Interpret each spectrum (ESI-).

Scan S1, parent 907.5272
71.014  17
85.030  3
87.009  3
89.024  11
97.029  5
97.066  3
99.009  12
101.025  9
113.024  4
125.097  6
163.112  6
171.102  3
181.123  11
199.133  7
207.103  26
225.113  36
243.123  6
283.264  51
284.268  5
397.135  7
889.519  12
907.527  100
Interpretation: Neutral losses: H2O to 889.519. Small ions: 125.097 C8H13O-, 101.025 C4H5O3-, 99.009 C4H3O3-, 89.024 C3H5O3-, 71.014 C3H3O2-. Commonly read as 89.024 (lactate), though other structures fit. No confident formula. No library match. Collision energy 27.5.

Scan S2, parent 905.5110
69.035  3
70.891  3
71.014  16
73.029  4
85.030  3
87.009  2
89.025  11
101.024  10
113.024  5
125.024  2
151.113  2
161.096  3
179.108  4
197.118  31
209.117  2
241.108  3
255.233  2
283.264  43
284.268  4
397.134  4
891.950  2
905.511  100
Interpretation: Small ions: 113.024 C5H5O3-, 101.024 C4H5O3-, 89.025 C3H5O3-, 73.029 C3H5O2-, 71.014 C3H3O2-. Commonly read as 89.025 (lactate), though other structures fit. No confident formula. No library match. Collision energy 27.5.

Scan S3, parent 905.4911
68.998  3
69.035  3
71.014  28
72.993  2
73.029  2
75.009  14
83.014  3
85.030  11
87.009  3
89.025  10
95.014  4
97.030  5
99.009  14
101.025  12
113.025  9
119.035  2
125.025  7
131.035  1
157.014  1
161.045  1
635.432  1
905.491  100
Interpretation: Tentative composition C48H73O16-. Collision energy 27.5.

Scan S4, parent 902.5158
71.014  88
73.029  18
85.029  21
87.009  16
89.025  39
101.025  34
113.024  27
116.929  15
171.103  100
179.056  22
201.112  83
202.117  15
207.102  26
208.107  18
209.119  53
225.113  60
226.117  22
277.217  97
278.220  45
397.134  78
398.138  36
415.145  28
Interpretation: Small ions: 171.103 C9H15O3-, 113.024 C5H5O3-, 101.025 C4H5O3-, 89.025 C3H5O3-, 71.014 C3H3O2-. Commonly read as 113.024 (hexuronic acid or hexose fragment), 89.025 (lactate), though other structures fit. No confident formula. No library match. Collision energy 27.5.

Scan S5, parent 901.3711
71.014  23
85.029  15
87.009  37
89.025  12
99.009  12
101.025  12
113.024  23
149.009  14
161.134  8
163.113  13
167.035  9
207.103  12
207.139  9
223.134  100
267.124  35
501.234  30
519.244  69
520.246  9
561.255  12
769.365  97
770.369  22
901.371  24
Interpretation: Tentative composition C42H61O21-. Collision energy 27.5.

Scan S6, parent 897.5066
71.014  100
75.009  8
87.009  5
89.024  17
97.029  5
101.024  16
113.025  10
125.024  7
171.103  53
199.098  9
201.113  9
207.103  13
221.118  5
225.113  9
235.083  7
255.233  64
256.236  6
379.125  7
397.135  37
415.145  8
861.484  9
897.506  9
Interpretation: Ion C43H77O19-, likely [M-H]- of C43H78O19; structure open. Collision energy 27.5.

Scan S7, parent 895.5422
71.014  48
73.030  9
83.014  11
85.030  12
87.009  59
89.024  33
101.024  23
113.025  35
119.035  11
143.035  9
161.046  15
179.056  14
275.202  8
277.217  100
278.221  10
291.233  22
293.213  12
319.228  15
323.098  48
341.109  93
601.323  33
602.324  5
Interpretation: Small ions: 113.025 C5H5O3-, 101.024 C4H5O3-, 89.024 C3H5O3-, 87.009 C3H3O3-, 71.014 C3H3O2-. Commonly read as 113.025 (hexuronic acid or hexose fragment), 89.024 (lactate), though other structures fit. No confident formula. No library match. Collision energy 27.5.

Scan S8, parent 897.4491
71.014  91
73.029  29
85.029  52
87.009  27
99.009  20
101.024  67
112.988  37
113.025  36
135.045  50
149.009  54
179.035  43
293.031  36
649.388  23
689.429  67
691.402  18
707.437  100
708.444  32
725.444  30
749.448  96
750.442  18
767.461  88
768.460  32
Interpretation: Tentative composition C45H69O18-. Collision energy 27.5.

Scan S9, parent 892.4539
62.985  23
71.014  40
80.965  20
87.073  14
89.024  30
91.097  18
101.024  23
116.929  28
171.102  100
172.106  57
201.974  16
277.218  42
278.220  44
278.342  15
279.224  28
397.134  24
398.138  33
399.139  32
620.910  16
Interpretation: Small ions: 101.024 C4H5O3-, 71.014 C3H3O2-. No confident formula. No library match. Collision energy 27.5.

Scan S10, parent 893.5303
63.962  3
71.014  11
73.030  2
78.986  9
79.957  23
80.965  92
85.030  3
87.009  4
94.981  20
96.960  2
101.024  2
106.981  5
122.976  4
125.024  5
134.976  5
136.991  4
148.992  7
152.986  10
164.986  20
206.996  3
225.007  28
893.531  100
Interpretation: Small ions: 125.024 C6H5O3-, 71.014 C3H3O2-. No confident formula. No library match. Collision energy 27.5.

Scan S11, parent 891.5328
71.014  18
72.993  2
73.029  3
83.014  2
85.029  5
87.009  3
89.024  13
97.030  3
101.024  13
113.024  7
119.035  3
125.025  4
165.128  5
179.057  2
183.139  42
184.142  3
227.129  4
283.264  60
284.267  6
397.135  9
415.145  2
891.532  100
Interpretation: Small ions: 113.024 C5H5O3-, 101.024 C4H5O3-, 89.024 C3H5O3-, 85.029 C4H5O2-, 71.014 C3H3O2-. Commonly read as 89.024 (lactate), though other structures fit. No confident formula. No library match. Collision energy 27.5.

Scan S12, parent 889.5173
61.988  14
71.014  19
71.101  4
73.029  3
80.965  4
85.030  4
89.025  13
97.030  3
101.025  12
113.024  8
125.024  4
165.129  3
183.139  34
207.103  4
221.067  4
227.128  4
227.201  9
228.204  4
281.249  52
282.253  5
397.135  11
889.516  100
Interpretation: Small ions: 113.024 C5H5O3-, 101.025 C4H5O3-, 89.025 C3H5O3-, 85.030 C4H5O2-, 71.014 C3H3O2-. Commonly read as 89.025 (lactate), though other structures fit. No confident formula. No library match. Collision energy 27.5.

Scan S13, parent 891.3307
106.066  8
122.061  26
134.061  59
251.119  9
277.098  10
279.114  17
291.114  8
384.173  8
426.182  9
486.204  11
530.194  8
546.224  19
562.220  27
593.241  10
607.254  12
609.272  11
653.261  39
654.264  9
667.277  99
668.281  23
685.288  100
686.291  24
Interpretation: Small ions: 134.061 C8H8NO-, 122.061 C7H8NO-, 106.066 C7H8N-. No confident formula. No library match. Collision energy 27.5.

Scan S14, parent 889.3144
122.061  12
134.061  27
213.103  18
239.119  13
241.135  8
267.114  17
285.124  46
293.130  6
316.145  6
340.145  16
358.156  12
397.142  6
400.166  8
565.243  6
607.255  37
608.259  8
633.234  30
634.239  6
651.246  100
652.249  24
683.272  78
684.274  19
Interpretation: Small ions: 134.061 C8H8NO-, 122.061 C7H8NO-. No confident formula. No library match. Collision energy 27.5.

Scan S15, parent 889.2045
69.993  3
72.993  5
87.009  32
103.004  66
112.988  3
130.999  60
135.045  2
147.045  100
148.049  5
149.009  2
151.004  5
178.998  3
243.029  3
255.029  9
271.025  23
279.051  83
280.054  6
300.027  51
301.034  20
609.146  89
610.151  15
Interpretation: Tentative composition C40H41O23-. Collision energy 27.5.

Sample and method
Species named by the depositors: Pterocarpus macrocarpus
MS platform: Q Exactive
Project: Reference metabolome of Pterocarpus macrocarpus, several tissues, redundant spectra removed
